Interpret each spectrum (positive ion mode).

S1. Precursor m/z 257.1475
74.097	4
84.960	31
89.060	13 C4H9O2+ (C6H13N2NaO2 lost)
140.068	100 C5H11NNaO2+ (C5H11NO2 lost)
141.071	4
158.928	7
204.933	4
214.919	4
216.951	27
232.929	17
234.962	26
239.148	7
250.939	12
257.148	7 precursor
Result: Ion formula C10H22N2NaO4+; adduct and structure open. This scan alone may not settle the call. Elutes at 0.2 min.

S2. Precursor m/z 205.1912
84.081	7 C5H10N+ (C5H15NO2 lost)
85.029	2
90.977	15
130.087	3
130.123	100 C7H16NO+ (C3H9NO lost)
131.058	3
131.126	7
138.055	3
140.071	4
158.081	6
186.076	6
205.191	5 precursor
Result: Ion formula probably C10H25N2O2+. The call may need more than this one scan. Elutes at 0.3 min.
Possible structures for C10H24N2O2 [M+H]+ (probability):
- 3-[4-(3-hydroxypropylamino)butylamino]propan-1-ol, OCCCNCCCCNCCCO 0.47
- none of these 0.53

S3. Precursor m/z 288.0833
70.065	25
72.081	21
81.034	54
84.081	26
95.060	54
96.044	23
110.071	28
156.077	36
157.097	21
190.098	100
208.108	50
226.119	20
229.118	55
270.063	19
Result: By mass alone: 157.097 C7H13N2O2+, 95.060 C5H7N2+, 84.081 C5H10N+, 81.034 C5H5O+, 72.081 C4H10N+, 70.065 C4H8N+. Often a marker: 84.081 (lysine or pipecolate immonium), 70.065 (proline immonium); isomers are possible. Elutes at 0.3 min.

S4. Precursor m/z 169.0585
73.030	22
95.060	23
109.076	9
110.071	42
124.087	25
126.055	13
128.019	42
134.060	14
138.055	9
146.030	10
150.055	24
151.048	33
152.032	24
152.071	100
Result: Ion formula probably C5H10N2NaO3+. The call may need more than this one scan. Some main peaks are unassigned, so the spectrum may be mixed. Elutes at 0.3 min.

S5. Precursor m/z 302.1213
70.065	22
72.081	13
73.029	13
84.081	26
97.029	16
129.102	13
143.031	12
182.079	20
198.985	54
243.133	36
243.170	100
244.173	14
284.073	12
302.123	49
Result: Ion formula C11H21NNaO7+; adduct and structure open. This scan alone may not settle the call. Elutes at 0.3 min.

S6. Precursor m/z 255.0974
84.081	34 C5H10N+ (C6H5NO5 lost)
85.029	10 C4H5O2+ (C7H10N2O3 lost)
110.072	11
113.964	22
123.055	13 C6H7N2O+ (C5H8O4 lost)
126.055	32 C6H8NO2+ (C5H7NO3 lost)
130.086	13 C6H12NO2+ (C5H3NO3 lost)
136.062	15
137.046	14
139.050	63 C6H7N2O2+ (C5H8O3 lost)
153.066	12 C7H9N2O2+ (C4H6O3 lost)
196.072	45
210.088	12
255.098	100 precursor
Result: Ion formula C11H15N2O5+; adduct and structure open. This scan alone may not settle the call. Elutes at 0.4 min.

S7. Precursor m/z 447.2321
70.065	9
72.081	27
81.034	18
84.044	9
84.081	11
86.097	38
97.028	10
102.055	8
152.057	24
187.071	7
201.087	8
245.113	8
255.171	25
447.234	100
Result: By mass alone: 102.055 C4H8NO2+, 86.097 C5H12N+, 84.081 C5H10N+, 84.044 C4H6NO+, 81.034 C5H5O+, 72.081 C4H10N+, 70.065 C4H8N+. Often a marker: 86.097 (leucine or isoleucine immonium), 84.081 (lysine or pipecolate immonium), 84.044 (glutamate or glutamine fragment); isomers are possible. Elutes at 0.5 min.

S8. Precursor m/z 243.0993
69.034	5 C4H5O+ (C6H10N2O4 lost)
70.065	7 C4H8N+ (C6H7NO5 lost)
73.029	4 C3H5O2+ (C7H10N2O3 lost)
81.034	5 C5H5O+ (C5H10N2O4 lost)
84.045	5 C4H6NO+ (C6H9NO4 lost)
84.081	8 C5H10N+ (C5H5NO5 lost)
86.097	8 C5H12N+ (C5H3NO5 lost)
99.044	14 C5H7O2+ (C5H8N2O3 lost)
114.055	6 C5H8NO2+ (C5H7NO3 lost)
117.055	24 C5H9O3+ from *C1CC(O)C(CO)O1
127.050	100 C5H7N2O2+ from *n1cc(C)c(=O)[nH]c1=O
128.054	5
180.066	16 C9H10NO3+ (CH5NO2 lost)
226.071	5 C10H12NO5+ (NH3 lost)
Result: [M+H]+ of C10H14N2O5, probably Thymidine, Cc1cn(C2CC(O)C(CO)O2)c(=O)[nH]c1=O. Likely class: Pyrimidine nucleosides. Elutes at 0.5 min.
Possible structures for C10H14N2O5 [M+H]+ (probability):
- Thymidine, Cc1cn(C2CC(O)C(CO)O2)c(=O)[nH]c1=O 0.77
- CC=C1C(=O)NC(=O)N1C1CC(O)C(CO)O1 0.04
- none of these 0.19

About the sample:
Species: Mus musculus
Instrument: Q Exactive
Material: feces
Method: C18 UHPLC, Q Exactive, positive mode
Strain: C57BL/6N
Dataset: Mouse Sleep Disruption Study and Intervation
